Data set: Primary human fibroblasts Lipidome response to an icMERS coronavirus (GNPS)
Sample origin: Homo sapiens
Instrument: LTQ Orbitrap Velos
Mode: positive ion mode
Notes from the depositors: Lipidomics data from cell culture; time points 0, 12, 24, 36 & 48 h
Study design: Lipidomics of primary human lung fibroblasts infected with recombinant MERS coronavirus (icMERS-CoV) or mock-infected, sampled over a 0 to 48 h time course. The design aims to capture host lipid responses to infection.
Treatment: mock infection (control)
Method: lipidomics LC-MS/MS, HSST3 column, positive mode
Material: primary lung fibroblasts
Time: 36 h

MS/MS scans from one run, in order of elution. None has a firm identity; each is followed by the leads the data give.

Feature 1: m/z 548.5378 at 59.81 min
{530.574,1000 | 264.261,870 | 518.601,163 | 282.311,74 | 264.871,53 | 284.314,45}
Composition C36H70NO2+; not identified further. A better scan would help confirm this. Much of the strong signal is not assigned to this ion.

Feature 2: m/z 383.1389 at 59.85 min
{327.078,1000 "C18H16O4P+ (loss of C4H8)" | 383.140,144 "precursor" | 328.082,129}
Likely formula C22H23O4P ([M+H]+, ion C22H24O4P+). A better scan would help confirm this.
Chance of each structure for C22H23O4P [M+H]+: (2-tert-butylphenyl) diphenyl phosphate, CC(C)(C)c1ccccc1OP(=O)(Oc1ccccc1)Oc1ccccc1: 25%; (4-tert-butylphenyl) diphenyl phosphate, CC(C)(C)c1ccc(OP(=O)(Oc2ccccc2)Oc2ccccc2)cc1: 18%; something else: 57%

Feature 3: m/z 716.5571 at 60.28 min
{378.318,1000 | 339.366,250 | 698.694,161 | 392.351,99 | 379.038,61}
Composition C40H79NO7P+; not identified further. A better scan would help confirm this.
